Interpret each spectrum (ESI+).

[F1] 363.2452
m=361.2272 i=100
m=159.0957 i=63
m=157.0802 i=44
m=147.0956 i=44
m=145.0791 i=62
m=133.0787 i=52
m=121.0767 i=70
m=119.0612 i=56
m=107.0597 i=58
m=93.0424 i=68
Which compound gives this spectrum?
No confident match or formula. Eluted at 198 s.

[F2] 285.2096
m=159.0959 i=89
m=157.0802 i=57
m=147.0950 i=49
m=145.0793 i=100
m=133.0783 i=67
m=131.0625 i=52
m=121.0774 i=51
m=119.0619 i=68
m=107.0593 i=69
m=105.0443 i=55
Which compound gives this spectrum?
Not annotated. Eluted at 199 s.

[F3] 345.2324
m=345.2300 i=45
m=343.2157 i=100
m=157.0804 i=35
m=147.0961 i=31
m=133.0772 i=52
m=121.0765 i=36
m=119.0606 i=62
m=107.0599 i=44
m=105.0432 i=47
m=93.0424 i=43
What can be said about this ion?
Fragments with one fitting formula: 119.0606 C7H7N2+, 107.0599 C6H7N2+. Eluted at 200 s.

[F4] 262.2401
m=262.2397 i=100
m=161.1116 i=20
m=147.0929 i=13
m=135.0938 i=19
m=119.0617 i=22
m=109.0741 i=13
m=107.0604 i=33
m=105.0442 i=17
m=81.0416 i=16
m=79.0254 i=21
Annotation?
No confident match or formula. Eluted at 203 s.

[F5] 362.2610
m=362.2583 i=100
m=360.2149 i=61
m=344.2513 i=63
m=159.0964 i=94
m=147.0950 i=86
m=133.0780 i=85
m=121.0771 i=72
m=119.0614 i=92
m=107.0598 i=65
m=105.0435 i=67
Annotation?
Not annotated. Eluted at 206 s.

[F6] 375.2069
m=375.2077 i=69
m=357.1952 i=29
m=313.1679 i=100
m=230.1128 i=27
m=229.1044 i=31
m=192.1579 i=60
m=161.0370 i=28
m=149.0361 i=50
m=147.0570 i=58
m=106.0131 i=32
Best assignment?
Losses from the precursor: H2O to 357.1952. Eluted at 207 s.

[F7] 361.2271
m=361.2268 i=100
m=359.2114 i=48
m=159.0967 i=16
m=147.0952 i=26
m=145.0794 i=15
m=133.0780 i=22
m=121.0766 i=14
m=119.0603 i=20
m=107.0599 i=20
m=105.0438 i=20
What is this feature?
Fragments with one fitting formula: 119.0603 C7H7N2+, 107.0599 C6H7N2+. Eluted at 212 s.

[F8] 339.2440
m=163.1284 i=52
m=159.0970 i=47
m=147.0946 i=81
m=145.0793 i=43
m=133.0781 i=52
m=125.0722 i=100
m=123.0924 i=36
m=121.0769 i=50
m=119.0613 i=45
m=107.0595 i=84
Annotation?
Unassigned. Eluted at 212 s.

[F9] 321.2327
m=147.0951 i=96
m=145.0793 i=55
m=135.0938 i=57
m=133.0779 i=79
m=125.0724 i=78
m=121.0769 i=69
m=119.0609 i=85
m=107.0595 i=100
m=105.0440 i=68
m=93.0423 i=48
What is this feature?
Fragments with one fitting formula: 119.0609 C7H7N2+. Eluted at 215 s.

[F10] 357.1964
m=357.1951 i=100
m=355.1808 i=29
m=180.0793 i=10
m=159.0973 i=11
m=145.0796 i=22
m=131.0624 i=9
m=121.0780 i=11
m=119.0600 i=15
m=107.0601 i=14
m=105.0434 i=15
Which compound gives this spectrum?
Fragments with one fitting formula: 119.0600 C7H7N2+, 107.0601 C6H7N2+. Eluted at 216 s.

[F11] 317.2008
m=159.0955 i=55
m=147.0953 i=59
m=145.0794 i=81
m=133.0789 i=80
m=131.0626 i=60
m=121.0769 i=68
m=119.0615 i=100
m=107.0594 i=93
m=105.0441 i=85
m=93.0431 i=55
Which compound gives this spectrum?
Unknown. Eluted at 216 s.

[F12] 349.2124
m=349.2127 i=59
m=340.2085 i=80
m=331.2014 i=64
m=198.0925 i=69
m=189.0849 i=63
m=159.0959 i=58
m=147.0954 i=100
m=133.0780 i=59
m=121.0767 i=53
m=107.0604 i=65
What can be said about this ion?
Losses from the precursor: H2O to 331.2014. Fragments with one fitting formula: 107.0604 C6H7N2+. Eluted at 218 s.

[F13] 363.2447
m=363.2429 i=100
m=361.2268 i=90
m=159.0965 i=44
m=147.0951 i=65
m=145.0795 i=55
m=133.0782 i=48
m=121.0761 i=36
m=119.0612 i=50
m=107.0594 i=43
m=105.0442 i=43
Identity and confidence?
Fragments with one fitting formula: 105.0442 C6H5N2+. Eluted at 220 s.

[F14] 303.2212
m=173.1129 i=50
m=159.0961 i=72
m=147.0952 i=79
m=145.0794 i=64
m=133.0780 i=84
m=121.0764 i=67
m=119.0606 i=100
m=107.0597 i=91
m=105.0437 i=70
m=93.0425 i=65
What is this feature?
Not annotated. Eluted at 231 s.

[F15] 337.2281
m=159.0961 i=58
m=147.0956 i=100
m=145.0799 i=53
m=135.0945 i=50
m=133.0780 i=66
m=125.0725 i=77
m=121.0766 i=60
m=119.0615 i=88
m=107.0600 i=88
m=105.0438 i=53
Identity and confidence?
Fragments with one fitting formula: 107.0600 C6H7N2+. Eluted at 237 s.

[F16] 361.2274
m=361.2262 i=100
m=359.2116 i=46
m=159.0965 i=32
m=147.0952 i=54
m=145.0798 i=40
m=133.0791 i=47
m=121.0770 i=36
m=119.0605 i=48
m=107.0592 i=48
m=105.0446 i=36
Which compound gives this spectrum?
Fragments with one fitting formula: 119.0605 C7H7N2+, 105.0446 C6H5N2+. Eluted at 239 s.

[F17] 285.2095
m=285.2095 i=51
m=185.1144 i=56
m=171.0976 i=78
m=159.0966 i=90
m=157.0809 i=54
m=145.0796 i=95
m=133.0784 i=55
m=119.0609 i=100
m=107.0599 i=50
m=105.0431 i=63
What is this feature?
Fragments with one fitting formula: 119.0609 C7H7N2+. Eluted at 240 s.

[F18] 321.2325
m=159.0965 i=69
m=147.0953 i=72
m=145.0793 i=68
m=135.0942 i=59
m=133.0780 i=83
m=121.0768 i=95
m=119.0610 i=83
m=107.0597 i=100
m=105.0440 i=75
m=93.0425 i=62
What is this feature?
Unassigned. Eluted at 245 s.

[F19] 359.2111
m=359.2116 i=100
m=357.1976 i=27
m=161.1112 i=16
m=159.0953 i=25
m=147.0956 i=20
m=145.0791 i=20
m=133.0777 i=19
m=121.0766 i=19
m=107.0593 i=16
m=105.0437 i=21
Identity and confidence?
Not annotated. Eluted at 247 s.

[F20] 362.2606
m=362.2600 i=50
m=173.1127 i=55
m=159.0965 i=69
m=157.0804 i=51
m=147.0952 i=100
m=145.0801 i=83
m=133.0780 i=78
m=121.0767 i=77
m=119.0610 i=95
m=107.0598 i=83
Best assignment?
Not annotated. Eluted at 248 s.

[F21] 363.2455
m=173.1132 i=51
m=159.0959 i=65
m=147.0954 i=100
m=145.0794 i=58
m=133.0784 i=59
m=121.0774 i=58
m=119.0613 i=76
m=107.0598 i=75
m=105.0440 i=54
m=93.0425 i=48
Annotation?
Fragments with one fitting formula: 107.0598 C6H7N2+. Eluted at 253 s.

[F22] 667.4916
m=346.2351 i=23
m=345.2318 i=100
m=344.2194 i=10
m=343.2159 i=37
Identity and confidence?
Unknown. Eluted at 257 s.

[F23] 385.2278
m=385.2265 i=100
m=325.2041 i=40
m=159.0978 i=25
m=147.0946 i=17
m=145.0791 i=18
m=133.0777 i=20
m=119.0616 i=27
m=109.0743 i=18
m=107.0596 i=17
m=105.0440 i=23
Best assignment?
Unassigned. Eluted at 265 s.

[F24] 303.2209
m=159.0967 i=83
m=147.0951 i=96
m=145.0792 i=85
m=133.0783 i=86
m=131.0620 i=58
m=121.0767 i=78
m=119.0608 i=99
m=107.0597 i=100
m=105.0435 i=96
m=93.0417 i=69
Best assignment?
Not annotated. Eluted at 266 s.

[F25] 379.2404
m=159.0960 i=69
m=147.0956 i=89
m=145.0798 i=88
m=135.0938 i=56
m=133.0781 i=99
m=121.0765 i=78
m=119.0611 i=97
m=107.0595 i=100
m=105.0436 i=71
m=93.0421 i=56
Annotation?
Unknown. Eluted at 266 s.

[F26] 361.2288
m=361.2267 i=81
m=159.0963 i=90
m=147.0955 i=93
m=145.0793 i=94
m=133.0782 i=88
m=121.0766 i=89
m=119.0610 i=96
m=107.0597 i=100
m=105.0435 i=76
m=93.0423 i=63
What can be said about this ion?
Unknown. Eluted at 266 s.

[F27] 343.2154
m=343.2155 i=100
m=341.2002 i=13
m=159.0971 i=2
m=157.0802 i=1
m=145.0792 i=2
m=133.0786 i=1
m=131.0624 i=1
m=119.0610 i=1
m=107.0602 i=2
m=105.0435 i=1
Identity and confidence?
Fragments with one fitting formula: 119.0610 C7H7N2+, 107.0602 C6H7N2+. Eluted at 267 s.

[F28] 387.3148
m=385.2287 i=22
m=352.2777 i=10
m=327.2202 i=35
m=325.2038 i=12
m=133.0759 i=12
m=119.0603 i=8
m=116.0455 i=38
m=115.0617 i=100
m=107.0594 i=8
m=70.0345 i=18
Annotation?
Losses from the precursor: H2O + NH3 to 352.2777. Fragments with one fitting formula: 119.0603 C7H7N2+. Eluted at 268 s.

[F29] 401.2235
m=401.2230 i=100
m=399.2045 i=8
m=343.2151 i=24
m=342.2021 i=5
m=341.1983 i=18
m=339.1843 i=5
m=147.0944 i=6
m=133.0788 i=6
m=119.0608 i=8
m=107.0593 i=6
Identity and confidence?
Fragments with one fitting formula: 119.0608 C7H7N2+. Eluted at 273 s.

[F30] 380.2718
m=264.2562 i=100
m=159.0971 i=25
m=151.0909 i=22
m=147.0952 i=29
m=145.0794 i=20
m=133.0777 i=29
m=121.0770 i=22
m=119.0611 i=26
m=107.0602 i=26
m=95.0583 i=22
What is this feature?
Fragments with one fitting formula: 107.0602 C6H7N2+. Eluted at 274 s.

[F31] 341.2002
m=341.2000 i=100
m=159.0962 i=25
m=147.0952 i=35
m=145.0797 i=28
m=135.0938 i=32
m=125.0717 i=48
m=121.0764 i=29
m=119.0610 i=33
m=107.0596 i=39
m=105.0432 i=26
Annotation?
Unassigned. Eluted at 275 s.

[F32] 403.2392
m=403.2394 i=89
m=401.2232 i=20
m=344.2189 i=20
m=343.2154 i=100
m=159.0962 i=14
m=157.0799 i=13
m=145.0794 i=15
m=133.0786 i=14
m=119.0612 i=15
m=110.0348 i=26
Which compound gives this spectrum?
Fragments with one fitting formula: 110.0348 C4H4N3O+. Eluted at 277 s.

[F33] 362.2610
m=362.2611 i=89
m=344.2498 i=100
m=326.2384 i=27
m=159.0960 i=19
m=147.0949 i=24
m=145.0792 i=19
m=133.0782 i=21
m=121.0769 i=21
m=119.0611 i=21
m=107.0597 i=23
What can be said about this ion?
Losses from the precursor: H2O to 344.2498, 2 H2O to 326.2384. Eluted at 286 s.

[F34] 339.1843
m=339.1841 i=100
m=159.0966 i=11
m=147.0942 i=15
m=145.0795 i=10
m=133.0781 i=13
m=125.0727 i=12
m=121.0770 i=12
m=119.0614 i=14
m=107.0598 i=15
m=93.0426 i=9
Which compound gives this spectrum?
No confident match or formula. Eluted at 290 s.

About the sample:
Sample origin: Sarcophyton glaucum
Instrument: maXis
Strain: S. glaucum clade D
Method: C18 reverse phase, ESI positive, maXis
Material: soft coral crude extract
Extract: dichloromethane-methanol (1:1)
Latitude and longitude as deposited: 7.34 N, 134.43 E
Setting: Pinchers
Data set: Sarcophyton coral samples from Palau
Keywords: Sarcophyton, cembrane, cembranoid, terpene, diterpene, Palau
